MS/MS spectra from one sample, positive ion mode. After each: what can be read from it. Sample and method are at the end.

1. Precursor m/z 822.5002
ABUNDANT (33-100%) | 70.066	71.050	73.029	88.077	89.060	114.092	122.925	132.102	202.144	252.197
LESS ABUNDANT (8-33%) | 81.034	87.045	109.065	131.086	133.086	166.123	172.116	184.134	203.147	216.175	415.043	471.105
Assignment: Tentative composition C44H72NO13+. RT 10.0 min.
Assigned peaks: 252.197 C15H26NO2+ | 216.175 C15H22N+ | 202.144 C10H20NO3+ | 184.134 C10H18NO2+ | 166.123 C10H16NO+ | 131.086 C10H11+ | 109.065 C7H9O+ | 87.045 C4H7O2+ | 81.034 C5H5O+ | 73.029 C3H5O2+ | 71.050 C4H7O+

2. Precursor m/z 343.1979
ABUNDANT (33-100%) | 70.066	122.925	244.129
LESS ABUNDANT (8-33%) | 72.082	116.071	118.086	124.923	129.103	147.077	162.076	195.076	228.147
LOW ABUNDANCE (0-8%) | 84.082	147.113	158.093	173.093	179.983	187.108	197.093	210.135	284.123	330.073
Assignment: Fragments with one fitting formula: 173.093 C7H13N2O3+, 158.093 C6H12N3O2+, 147.113 C6H15N2O2+, 147.077 C5H11N2O3+, 129.103 C6H13N2O+, 118.086 C5H12NO2+, 116.071 C5H10NO2+. RT 10.0 min.

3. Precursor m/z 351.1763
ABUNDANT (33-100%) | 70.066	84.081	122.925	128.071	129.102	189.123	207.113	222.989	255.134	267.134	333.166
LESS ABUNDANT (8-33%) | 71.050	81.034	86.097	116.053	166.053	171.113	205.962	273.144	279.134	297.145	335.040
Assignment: Tentative composition C14H27N2O8+. RT 10.2 min.
Assigned peaks: 333.166 C14H25N2O7+ (H2O lost) | 297.145 C14H21N2O5+ (3 H2O lost) | 279.134 C14H19N2O4+ (H8O4 lost) | 267.134 C13H19N2O4+ (CH8O4 lost) | 255.134 C12H19N2O4+ (C2H8O4 lost) | 207.113 C11H15N2O2+ | 189.123 C8H17N2O3+ | 171.113 C8H15N2O2+ | 166.053 C11H6N2+• | 129.102 C6H13N2O+ | 128.071 C6H10NO2+ | 86.097 C5H12N+ | 84.081 C5H10N+ | 81.034 C5H5O+ | 71.050 C4H7O+ | 70.066 C4H8N+

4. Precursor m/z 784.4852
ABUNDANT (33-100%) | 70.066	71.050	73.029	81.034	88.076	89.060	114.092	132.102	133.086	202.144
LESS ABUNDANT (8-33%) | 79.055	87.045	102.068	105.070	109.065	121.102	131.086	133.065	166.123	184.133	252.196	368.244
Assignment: Fragments with one fitting formula: 166.123 C10H16NO+, 133.086 C6H13O3+, 133.065 C9H9O+, 132.102 C6H14NO2+, 131.086 C10H11+, 121.102 C9H13+, 114.092 C6H12NO+, 109.065 C7H9O+, 105.070 C8H9+, 89.060 C4H9O2+, 88.076 C4H10NO+, 87.045 C4H7O2+, 81.034 C5H5O+. RT 10.2 min.

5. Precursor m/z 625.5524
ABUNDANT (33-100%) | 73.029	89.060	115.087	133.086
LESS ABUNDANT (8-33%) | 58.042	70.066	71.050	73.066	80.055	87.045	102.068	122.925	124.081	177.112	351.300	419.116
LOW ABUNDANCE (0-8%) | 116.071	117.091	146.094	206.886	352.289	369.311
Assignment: Fragments with one fitting formula: 133.086 C6H13O3+, 117.091 C6H13O2+, 116.071 C5H10NO2+, 115.087 C5H11N2O+, 89.060 C4H9O2+, 87.045 C4H7O2+. RT 10.0 min.

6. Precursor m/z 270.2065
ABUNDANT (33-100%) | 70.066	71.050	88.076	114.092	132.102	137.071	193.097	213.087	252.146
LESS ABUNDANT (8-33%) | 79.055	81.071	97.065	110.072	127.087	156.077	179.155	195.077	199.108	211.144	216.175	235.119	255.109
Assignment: Losses from the precursor: 3 H2O to 216.175. Fragments with one fitting formula: 132.102 C6H14NO2+, 114.092 C6H12NO+, 97.065 C6H9O+, 88.076 C4H10NO+, 81.071 C6H9+. RT 10.0 min.

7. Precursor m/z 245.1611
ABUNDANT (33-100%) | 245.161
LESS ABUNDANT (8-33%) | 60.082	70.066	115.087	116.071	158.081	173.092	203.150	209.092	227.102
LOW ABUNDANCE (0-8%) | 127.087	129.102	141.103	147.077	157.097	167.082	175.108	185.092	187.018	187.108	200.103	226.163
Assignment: Tentative composition C10H21N4O3+. This scan alone may not settle the call. RT 10.0 min.
Assigned peaks: 245.161 C10H21N4O3+ precursor | 203.150 C8H19N4O2+ (C2H2O lost) | 200.103 C8H14N3O3+ (C2H7N lost) | 187.108 C8H15N2O3+ (C2H6N2 lost) | 185.092 C8H13N2O3+ (C2H8N2 lost) | 175.108 C7H15N2O3+ (C3H6N2 lost) | 173.092 C7H13N2O3+ (C3H8N2 lost) | 167.082 C8H11N2O2+ (C2H10N2O lost) | 158.081 C7H12NO3+ (C3H9N3 lost) | 157.097 C7H13N2O2+ (C3H8N2O lost) | 147.077 C5H11N2O3+ (C5H10N2 lost) | 141.103 C7H13N2O+ | 129.102 C6H13N2O+ | 127.087 C6H11N2O+ | 116.071 C5H10NO2+ | 115.087 C5H11N2O+ | 70.066 C4H8N+ | 60.082 C3H10N+

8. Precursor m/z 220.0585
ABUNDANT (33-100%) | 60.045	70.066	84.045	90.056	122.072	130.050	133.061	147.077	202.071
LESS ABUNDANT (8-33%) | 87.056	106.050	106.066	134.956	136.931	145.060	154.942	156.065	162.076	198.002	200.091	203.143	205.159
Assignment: Fragments with one fitting formula: 130.050 C5H8NO3+, 106.066 C7H8N+, 106.050 C3H8NO3+, 90.056 C3H8NO2+, 87.056 C3H7N2O+, 84.045 C4H6NO+. RT 10.1 min.

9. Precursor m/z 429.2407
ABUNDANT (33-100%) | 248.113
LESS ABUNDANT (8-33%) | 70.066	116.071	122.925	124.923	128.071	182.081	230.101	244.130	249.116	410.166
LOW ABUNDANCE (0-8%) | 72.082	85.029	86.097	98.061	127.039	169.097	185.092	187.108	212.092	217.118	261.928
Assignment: Fragments with one fitting formula: 128.071 C6H10NO2+, 116.071 C5H10NO2+, 86.097 C5H12N+, 85.029 C4H5O2+. RT 10.1 min.

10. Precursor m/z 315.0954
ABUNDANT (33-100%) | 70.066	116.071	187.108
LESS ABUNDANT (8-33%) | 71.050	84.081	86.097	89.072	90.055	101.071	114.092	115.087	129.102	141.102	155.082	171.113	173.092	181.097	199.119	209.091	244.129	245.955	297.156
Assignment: Fragments with one fitting formula: 173.092 C7H13N2O3+, 171.113 C8H15N2O2+, 155.082 C7H11N2O2+, 141.102 C7H13N2O+, 129.102 C6H13N2O+, 116.071 C5H10NO2+, 115.087 C5H11N2O+, 114.092 C6H12NO+, 101.071 C4H9N2O+, 90.055 C3H8NO2+. RT 10.1 min.

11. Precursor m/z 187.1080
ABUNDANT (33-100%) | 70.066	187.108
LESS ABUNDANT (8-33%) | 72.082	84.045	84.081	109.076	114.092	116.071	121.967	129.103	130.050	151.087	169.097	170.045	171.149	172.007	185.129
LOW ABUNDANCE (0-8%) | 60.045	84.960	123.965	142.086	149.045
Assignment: Ion C8H15N2O3+, likely [M+H]+ of C8H14N2O3; structure open. RT 10.0 min.
Structure candidates for C8H14N2O3 [M+H]+, most likely first: Alanyl-proline, CC(N)C(=O)N1CCCC1C(=O)O, p=0.21 | none of these, p=0.79
Assigned peaks: 187.108 C8H15N2O3+ precursor | 169.097 C8H13N2O2+ (H2O lost) | 151.087 C8H11N2O+ (2 H2O lost) | 142.086 C7H12NO2+ (CH3NO lost) | 130.050 C5H8NO3+ (C3H7N lost) | 129.103 C6H13N2O+ (C2H2O2 lost) | 116.071 C5H10NO2+ (C3H5NO lost) | 114.092 C6H12NO+ (C2H3NO2 lost) | 109.076 C6H9N2+ (C2H6O3 lost) | 84.081 C5H10N+ | 84.045 C4H6NO+ | 72.082 C4H10N+ | 70.066 C4H8N+ | 60.045 C2H6NO+

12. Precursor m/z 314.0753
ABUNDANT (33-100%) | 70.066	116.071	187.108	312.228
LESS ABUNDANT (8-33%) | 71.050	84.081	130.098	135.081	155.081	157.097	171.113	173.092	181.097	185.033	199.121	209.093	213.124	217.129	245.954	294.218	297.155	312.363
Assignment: Ion C10H17KN3O6+, likely [M+K]+ of C10H17N3O6; structure open. This ion alone may not settle the call. RT 10.1 min.
Assigned peaks: 209.093 C10H13N2O3+ | 187.108 C8H15N2O3+ | 185.033 C5H10KN2O3+ | 181.097 C9H13N2O2+ | 173.092 C7H13N2O3+ | 171.113 C8H15N2O2+ | 157.097 C7H13N2O2+ | 155.081 C7H11N2O2+ | 135.081 C9H11O+ | 130.098 C5H12N3O+ | 116.071 C5H10NO2+ | 84.081 C5H10N+ | 71.050 C4H7O+ | 70.066 C4H8N+

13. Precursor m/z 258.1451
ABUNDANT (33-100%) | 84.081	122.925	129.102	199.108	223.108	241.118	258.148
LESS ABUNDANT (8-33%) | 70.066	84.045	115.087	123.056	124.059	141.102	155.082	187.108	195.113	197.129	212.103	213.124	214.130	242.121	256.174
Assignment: Losses from the precursor: H2O + NH3 to 223.108, CH3NO to 213.124, C2H6O to 212.103, C5H7NO3 to 129.102. Fragments with one fitting formula: 155.082 C7H11N2O2+, 141.102 C7H13N2O+, 129.102 C6H13N2O+, 123.056 C6H7N2O+, 115.087 C5H11N2O+, 84.081 C5H10N+, 84.045 C4H6NO+. RT 10.1 min.

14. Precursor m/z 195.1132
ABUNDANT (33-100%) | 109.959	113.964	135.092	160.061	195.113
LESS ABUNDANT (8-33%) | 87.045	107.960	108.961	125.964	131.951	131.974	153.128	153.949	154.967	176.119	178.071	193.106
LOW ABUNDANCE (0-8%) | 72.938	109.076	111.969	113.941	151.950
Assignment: Tentative composition C10H15N2O2+. The call may need more than this one scan. Some main peaks are unassigned, so the spectrum may be mixed. RT 10.0 min.

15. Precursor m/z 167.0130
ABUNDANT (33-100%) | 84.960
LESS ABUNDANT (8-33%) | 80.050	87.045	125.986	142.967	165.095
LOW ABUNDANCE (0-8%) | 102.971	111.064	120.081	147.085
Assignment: Likely inorganic or metal-containing ion. This scan alone may not settle the call. RT 10.0 min.

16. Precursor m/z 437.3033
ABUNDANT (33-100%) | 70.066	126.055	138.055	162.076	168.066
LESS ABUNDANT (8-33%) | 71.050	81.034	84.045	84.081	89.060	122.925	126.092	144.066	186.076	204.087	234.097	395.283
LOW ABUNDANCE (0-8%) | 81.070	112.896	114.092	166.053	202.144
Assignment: Fragments with one fitting formula: 168.066 C8H10NO3+, 162.076 C6H12NO4+, 144.066 C6H10NO3+, 138.055 C7H8NO2+, 126.055 C6H8NO2+, 114.092 C6H12NO+, 89.060 C4H9O2+, 84.081 C5H10N+, 84.045 C4H6NO+, 81.070 C6H9+. RT 10.1 min.

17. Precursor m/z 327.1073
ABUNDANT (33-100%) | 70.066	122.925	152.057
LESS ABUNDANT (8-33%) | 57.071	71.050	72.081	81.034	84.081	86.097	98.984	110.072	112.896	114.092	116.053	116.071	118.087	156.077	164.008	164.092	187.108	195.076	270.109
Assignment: Fragments with one fitting formula: 118.087 C5H12NO2+, 116.071 C5H10NO2+, 114.092 C6H12NO+, 110.072 C5H8N3+, 86.097 C5H12N+, 84.081 C5H10N+, 81.034 C5H5O+. RT 10.0 min.

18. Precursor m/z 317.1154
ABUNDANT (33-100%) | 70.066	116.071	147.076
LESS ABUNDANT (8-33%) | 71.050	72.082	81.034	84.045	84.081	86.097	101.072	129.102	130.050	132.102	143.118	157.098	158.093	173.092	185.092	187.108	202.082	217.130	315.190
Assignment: Fragments with one fitting formula: 157.098 C7H13N2O2+, 143.118 C7H15N2O+, 132.102 C6H14NO2+, 130.050 C5H8NO3+, 129.102 C6H13N2O+, 116.071 C5H10NO2+, 101.072 C4H9N2O+, 86.097 C5H12N+, 84.081 C5H10N+, 84.045 C4H6NO+. RT 10.1 min.

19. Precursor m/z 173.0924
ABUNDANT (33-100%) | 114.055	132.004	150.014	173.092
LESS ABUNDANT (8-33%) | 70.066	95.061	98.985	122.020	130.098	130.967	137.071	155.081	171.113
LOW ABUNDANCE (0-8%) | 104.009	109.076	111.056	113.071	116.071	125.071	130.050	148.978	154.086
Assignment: Losses from the precursor: H2O to 155.081, 2 H2O to 137.071, CH2O2 + H2O to 109.076. Fragments with one fitting formula: 130.050 C5H8NO3+, 125.071 C6H9N2O+, 116.071 C5H10NO2+, 114.055 C5H8NO2+, 113.071 C5H9N2O+, 111.056 C5H7N2O+, 109.076 C6H9N2+, 95.061 C5H7N2+. RT 10.0 min.

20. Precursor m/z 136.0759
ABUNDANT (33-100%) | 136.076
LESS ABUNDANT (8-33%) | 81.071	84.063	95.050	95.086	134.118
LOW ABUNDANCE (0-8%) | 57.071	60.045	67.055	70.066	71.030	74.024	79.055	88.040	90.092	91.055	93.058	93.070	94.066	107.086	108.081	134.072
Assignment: The ion is C8H10NO+. RT 10.1 min.

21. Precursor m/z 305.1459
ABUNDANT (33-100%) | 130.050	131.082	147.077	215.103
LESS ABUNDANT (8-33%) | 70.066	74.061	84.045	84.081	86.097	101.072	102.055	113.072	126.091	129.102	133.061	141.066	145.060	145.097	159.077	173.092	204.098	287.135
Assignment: Ion C11H21N4O6+, likely [M+H]+ of C11H20N4O6; structure open. RT 10.1 min.
Assigned peaks: 287.135 C11H19N4O5+ (H2O lost) | 215.103 C9H15N2O4+ (C2H6N2O2 lost) | 204.098 C7H14N3O4+ | 173.092 C7H13N2O3+ | 159.077 C6H11N2O3+ | 147.077 C5H11N2O3+ | 145.097 C6H13N2O2+ | 145.060 C5H9N2O3+ | 141.066 C6H9N2O2+ | 133.061 C4H9N2O3+ | 131.082 C5H11N2O2+ | 130.050 C5H8NO3+ | 129.102 C6H13N2O+ | 126.091 C7H12NO+ | 113.072 C5H9N2O+ | 102.055 C4H8NO2+ | 101.072 C4H9N2O+ | 86.097 C5H12N+ | 84.081 C5H10N+ | 84.045 C4H6NO+ | 74.061 C3H8NO+ | 70.066 C4H8N+

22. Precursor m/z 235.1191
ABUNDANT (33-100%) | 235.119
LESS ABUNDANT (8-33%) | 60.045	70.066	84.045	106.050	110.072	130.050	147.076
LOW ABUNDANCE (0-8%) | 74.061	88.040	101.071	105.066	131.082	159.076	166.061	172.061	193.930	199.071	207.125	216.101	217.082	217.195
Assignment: The ion is C11H15N4O2+. Class: Carboxylic acids and derivatives. RT 10.0 min.
Assigned peaks: 235.119 C11H15N4O2+ precursor | 216.101 C11H12N4O+• | 207.125 C10H15N4O+ (CO lost) | 166.061 C7H8N3O2+ (C4H7N lost) | 131.082 C5H11N2O2+ | 110.072 C5H8N3+ | 105.066 C3H9N2O2+ | 101.071 C4H9N2O+ | 88.040 C3H6NO2+ | 84.045 C4H6NO+ | 74.061 C3H8NO+ | 70.066 C4H8N+ | 60.045 C2H6NO+

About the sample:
Organism or sample type: Streptomyces nojiriensis
MS platform: Q Exactive HF
Sample: genome: CP071139; genotype: wild type; strain: JCM 3382; material: culture extract
Title: LC-MS/MS analaysis of Streptomyces nojiriensis JCM 3382 for secondary metabolite screening
